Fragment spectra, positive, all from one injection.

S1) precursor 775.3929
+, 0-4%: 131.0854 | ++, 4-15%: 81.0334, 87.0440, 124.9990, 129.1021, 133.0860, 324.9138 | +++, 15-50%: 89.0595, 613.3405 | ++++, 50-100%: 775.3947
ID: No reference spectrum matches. No formula scored well. Losses from the precursor: C6H10O5 to 613.3405. Low-mass fragments fit 131.0854 C10H11+, 129.1021 C6H13N2O+, 89.0595 C4H9O2+, 87.0440 C4H7O2+, 81.0334 C5H5O+. tR 173 s.

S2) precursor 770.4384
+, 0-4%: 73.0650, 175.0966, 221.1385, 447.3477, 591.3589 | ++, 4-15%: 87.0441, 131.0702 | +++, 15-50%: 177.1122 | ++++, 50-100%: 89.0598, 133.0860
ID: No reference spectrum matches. No formula scored well. Low-mass fragments fit 89.0598 C4H9O2+, 87.0441 C4H7O2+. tR 173 s.

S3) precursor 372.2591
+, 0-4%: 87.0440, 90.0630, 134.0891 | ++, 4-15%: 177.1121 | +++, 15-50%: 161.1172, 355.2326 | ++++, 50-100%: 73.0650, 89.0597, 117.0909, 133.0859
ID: Likely CCOCCOCCOCCOCCOCCOCCOCCO (C16H34O8, [M+NH4]+). tR 174 s.
Chance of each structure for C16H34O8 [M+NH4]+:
CCOCCOCCOCCOCCOCCOCCOCCO: 0.73
none of these: 0.27
Assigned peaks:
73.0650 C4H9O+
89.0597 C4H9O2+
117.0909 C6H13O2+
161.1172 C8H17O3+
177.1121 C8H17O4+
355.2326 C16H35O8+

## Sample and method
Organism: Homo sapiens
Acquired on: Q Exactive
Study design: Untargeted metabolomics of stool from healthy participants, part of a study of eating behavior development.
This injection: clinical group: healthy; extract: ethanol-water (9:1); method: C18 RP-UHPLC, Q Exactive, positive mode; material: stool
Project: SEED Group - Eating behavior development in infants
Tags: Metabolomics
